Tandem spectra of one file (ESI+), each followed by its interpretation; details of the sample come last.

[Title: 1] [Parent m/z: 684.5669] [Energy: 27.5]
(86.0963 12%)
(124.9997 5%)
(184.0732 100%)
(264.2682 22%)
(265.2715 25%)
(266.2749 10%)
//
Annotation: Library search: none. Formula candidates: C40H79NO5P+ (score 0.08, explains 66%). Low-mass fragments fit 86.0963 C5H12N+.

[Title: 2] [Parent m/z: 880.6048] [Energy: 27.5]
(86.0963 14%) [C5H12N+]
(124.9996 5%) [C2H6O4P+]
(184.0732 100%)
//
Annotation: Tentatively PC(MonoMe(9,5)/DiMe(11,5)), CCCCCc1cc(C)c(CCCCCCCCC(=O)OCC(COP(=O)(O)OCC[N+](C)(C)C)OC(=O)CCCCCCCCCCc2oc(CCCCC)c(C)c2C)o1 or a related isomer (C49H87NO10P, [M]+). Likely class: Glycerophospholipids. Confidence 0.53.

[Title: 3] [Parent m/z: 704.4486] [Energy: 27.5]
(86.0963 10%) [C5H12N+]
(124.9996 4%) [C2H6O4P+]
(184.0732 100%)
(185.0768 15%)
//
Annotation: Ion C36H67NO10P+, likely [M+H]+ of C36H66NO10P; structure open. Likely class: Glycerophospholipids. Confidence 0.83.

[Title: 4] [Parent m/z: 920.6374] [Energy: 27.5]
(86.0963 13%) [C5H12N+]
(124.9997 6%) [C2H6O4P+]
(184.0732 100%)
//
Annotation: Tentatively CCCCCC=CCC=CCC1OC1CC=CCCCC(=O)OC(COC(=O)CCCCCCCCCCCCc1oc(CCCCC)c(C)c1C)COP(=O)([O-])OCC[N+](C)(C)C or a related isomer (C52H90NO10P, [M+H]+). Likely class: Glycerophospholipids. Confidence 0.52.

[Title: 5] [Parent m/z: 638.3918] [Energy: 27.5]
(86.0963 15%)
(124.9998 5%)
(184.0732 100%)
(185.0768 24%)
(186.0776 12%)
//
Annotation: Best ion formula, uncertain: C31H59NO10P+.

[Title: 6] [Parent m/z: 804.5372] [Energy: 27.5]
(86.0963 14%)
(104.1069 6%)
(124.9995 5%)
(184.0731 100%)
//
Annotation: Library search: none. No formula scored well. Low-mass fragments fit 104.1069 C5H14NO+, 86.0963 C5H12N+.

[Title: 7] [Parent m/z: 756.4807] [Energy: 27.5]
(86.0963 17%) [C5H12N+]
(124.9997 6%) [C2H6O4P+]
(184.0731 100%)
//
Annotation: Likely the lipid PS 34:4 (C40H70NO10P, [M+H]+). Confidence 0.79.

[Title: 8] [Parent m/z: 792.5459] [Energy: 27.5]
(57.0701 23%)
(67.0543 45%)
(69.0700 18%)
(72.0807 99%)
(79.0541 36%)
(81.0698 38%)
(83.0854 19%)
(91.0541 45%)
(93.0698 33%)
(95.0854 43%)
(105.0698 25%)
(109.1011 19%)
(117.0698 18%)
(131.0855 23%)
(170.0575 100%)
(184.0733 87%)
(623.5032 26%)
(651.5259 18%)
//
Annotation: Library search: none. No formula scored well. Losses from the precursor: C2H8NO4P to 651.5259. Low-mass fragments fit 131.0855 C10H11+, 117.0698 C9H9+, 109.1011 C8H13+, 105.0698 C8H9+, 95.0854 C7H11+, 93.0698 C7H9+, 91.0541 C7H7+, 83.0854 C6H11+, 81.0698 C6H9+, 79.0541 C6H7+, 72.0807 C4H10N+, 69.0700 C5H9+, 67.0543 C5H7+, 57.0701 C4H9+.

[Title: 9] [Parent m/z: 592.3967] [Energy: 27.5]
(86.0963 13%) [C5H12N+]
(124.9996 5%) [C2H6O4P+]
(184.0732 100%)
//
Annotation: Likely the lipid PC 22:1 (C30H58NO8P, [M+H]+). Confidence 0.87.

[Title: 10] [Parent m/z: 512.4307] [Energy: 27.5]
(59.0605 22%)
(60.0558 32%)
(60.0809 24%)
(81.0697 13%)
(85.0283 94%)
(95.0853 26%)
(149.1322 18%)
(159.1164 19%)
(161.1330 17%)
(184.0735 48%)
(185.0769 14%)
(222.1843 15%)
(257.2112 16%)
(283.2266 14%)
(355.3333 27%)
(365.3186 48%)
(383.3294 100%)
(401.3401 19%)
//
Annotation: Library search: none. No formula scored well. Low-mass fragments fit 159.1164 C12H15+, 149.1322 C11H17+, 95.0853 C7H11+, 85.0283 C4H5O2+, 81.0697 C6H9+, 60.0809 C3H10N+, 59.0605 C2H7N2+.

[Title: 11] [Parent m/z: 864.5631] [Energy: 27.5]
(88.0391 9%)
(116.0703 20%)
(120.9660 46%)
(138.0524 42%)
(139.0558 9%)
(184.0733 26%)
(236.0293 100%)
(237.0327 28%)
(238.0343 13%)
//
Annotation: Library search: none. No formula scored well. Low-mass fragments fit 116.0703 C5H10NO2+, 88.0391 C3H6NO2+.

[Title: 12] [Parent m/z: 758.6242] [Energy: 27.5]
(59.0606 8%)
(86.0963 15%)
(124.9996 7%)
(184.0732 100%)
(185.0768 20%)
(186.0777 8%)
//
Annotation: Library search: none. No formula scored well. Low-mass fragments fit 86.0963 C5H12N+, 59.0606 C2H7N2+.

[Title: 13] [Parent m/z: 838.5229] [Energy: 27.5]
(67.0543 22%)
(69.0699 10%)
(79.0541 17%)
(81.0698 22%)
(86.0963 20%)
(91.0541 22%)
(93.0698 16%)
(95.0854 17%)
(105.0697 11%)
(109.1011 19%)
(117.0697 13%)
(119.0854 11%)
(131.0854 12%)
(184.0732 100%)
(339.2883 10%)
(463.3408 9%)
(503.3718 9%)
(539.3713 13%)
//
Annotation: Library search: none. No formula scored well. Low-mass fragments fit 131.0854 C10H11+, 119.0854 C9H11+, 117.0697 C9H9+, 109.1011 C8H13+, 105.0697 C8H9+, 95.0854 C7H11+, 93.0698 C7H9+, 91.0541 C7H7+, 86.0963 C5H12N+, 81.0698 C6H9+, 79.0541 C6H7+, 69.0699 C5H9+, 67.0543 C5H7+.

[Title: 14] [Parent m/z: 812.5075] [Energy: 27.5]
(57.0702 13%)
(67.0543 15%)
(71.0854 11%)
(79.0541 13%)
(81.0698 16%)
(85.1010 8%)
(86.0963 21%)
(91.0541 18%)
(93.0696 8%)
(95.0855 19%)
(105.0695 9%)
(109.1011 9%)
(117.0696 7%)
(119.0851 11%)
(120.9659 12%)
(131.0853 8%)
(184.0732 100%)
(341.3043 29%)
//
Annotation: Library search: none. No formula scored well. Low-mass fragments fit 131.0853 C10H11+, 119.0851 C9H11+, 117.0696 C9H9+, 109.1011 C8H13+, 105.0695 C8H9+, 95.0855 C7H11+, 93.0696 C7H9+, 91.0541 C7H7+, 86.0963 C5H12N+, 85.1010 C6H13+, 81.0698 C6H9+, 79.0541 C6H7+, 71.0854 C5H11+, 67.0543 C5H7+, 57.0702 C4H9+.

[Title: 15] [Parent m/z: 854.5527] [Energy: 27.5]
(86.0963 14%) [C5H12N+]
(124.9994 6%) [C2H6O4P+]
(184.0732 100%)
//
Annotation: Tentatively the lipid PC 38:6;O3 (C46H80NO11P, [M+H]+). Confidence 0.63.

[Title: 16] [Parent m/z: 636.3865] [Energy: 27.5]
(86.0963 13%) [C5H12N+]
(124.9997 5%) [C2H6O4P+]
(184.0732 100%)
(185.0767 20%)
(186.0776 11%)
//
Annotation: Best ion formula, uncertain: C31H59NO10P+.

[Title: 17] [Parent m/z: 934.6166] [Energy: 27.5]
(86.0963 13%) [C5H12N+]
(124.9997 5%) [C2H6O4P+]
(184.0732 100%)
//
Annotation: Best ion formula, uncertain: C52H89NO11P+. Likely class: Glycerophospholipids. Confidence 0.86.

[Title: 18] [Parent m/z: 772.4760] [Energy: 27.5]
(57.0701 9%) [C4H9+]
(67.0543 8%) [C5H7+]
(71.0856 7%) [C5H11+]
(79.0540 10%) [C6H7+]
(81.0698 10%) [C6H9+]
(86.0963 17%) [C5H12N+]
(91.0541 13%) [C7H7+]
(93.0699 6%) [C7H9+]
(95.0854 11%) [C7H11+]
(105.0700 6%) [C8H9+]
(109.1010 5%) [C8H13+]
(117.0695 7%) [C9H9+]
(124.9998 6%) [C2H6O4P+]
(129.0699 6%) [C10H9+]
(131.0853 7%) [C10H11+]
(184.0732 100%)
(185.0764 6%)
(313.2729 9%) [C19H37O3+]
//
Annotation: Best ion formula, uncertain: C40H71NO11P+. Likely class: Glycerophospholipids. Confidence 0.53.

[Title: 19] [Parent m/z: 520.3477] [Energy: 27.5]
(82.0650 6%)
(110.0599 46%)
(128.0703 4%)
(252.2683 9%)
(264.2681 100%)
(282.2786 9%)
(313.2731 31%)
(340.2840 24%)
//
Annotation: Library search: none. Formula candidates: C26H50NO9+ (score 0.77, explains 92%). Assuming C26H50NO9+: peaks explained: 340.2840 C20H38NO3+, 313.2731 C19H37O3+, 282.2786 C18H36NO+, 264.2681 C18H34N+, 252.2683 C17H34N+. Losses from the precursor: C6H12O6 to 340.2840.

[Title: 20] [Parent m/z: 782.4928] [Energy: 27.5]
(86.0963 16%) [C5H12N+]
(124.9997 7%) [C2H6O4P+]
(184.0732 100%)
(185.0767 16%)
(186.0777 7%)
//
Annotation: Best ion formula, uncertain: C42H73NO10P+. Confidence 0.56.

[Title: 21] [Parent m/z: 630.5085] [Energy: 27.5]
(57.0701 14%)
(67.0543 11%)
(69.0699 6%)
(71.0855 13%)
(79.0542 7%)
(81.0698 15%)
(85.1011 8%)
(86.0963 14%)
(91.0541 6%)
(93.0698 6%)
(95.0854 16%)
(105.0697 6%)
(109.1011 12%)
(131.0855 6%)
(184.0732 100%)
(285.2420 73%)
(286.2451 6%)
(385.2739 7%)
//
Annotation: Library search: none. No formula scored well. Low-mass fragments fit 131.0855 C10H11+, 109.1011 C8H13+, 105.0697 C8H9+, 95.0854 C7H11+, 93.0698 C7H9+, 91.0541 C7H7+, 86.0963 C5H12N+, 85.1011 C6H13+, 81.0698 C6H9+, 79.0542 C6H7+, 71.0855 C5H11+, 69.0699 C5H9+, 67.0543 C5H7+, 57.0701 C4H9+.

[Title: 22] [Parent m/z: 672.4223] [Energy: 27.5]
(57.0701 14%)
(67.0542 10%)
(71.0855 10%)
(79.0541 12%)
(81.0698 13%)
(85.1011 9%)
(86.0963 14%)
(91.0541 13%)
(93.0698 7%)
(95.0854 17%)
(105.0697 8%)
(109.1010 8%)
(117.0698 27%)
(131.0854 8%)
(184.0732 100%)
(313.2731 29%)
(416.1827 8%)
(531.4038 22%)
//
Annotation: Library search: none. Formula candidates: C35H63NO9P+ (score 0.82, explains 100%); C37H58N3O8+ (score 0.15, explains 100%). The first would be C35H62NO9P as [M+H]+. Assuming C35H63NO9P+: assigned ions: 531.4038 C33H55O5+, 416.1827 C19H31NO7P+, 313.2731 C19H37O3+, 131.0854 C10H11+, 117.0698 C9H9+, 109.1010 C8H13+, 105.0697 C8H9+, 95.0854 C7H11+, 93.0698 C7H9+, 91.0541 C7H7+, 86.0963 C5H12N+, 85.1011 C6H13+, 81.0698 C6H9+, 79.0541 C6H7+, 71.0855 C5H11+, 67.0542 C5H7+, 57.0701 C4H9+. Losses from the precursor: C2H8NO4P to 531.4038.

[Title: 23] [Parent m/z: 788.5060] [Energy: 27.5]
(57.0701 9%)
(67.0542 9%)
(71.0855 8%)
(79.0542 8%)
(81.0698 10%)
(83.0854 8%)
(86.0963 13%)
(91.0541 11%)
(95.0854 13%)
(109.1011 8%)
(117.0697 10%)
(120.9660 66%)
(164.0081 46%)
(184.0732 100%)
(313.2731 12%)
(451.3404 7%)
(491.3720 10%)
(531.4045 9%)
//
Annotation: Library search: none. No formula scored well. Low-mass fragments fit 117.0697 C9H9+, 109.1011 C8H13+, 95.0854 C7H11+, 91.0541 C7H7+, 86.0963 C5H12N+, 83.0854 C6H11+, 81.0698 C6H9+, 79.0542 C6H7+, 71.0855 C5H11+, 67.0542 C5H7+, 57.0701 C4H9+.

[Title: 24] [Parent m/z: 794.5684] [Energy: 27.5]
(86.0963 15%) [C5H12N+]
(124.9997 6%) [C2H6O4P+]
(184.0732 100%)
//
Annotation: Best ion formula, uncertain: C45H81NO8P+. Confidence 0.62.

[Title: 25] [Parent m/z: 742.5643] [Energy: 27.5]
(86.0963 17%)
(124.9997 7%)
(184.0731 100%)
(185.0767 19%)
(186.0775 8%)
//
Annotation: Tentatively the lipid PC O-34:4 (C42H78NO7P, [M+H]+). What was isolated is the M+2 isotope of that ion. Confidence 0.61.
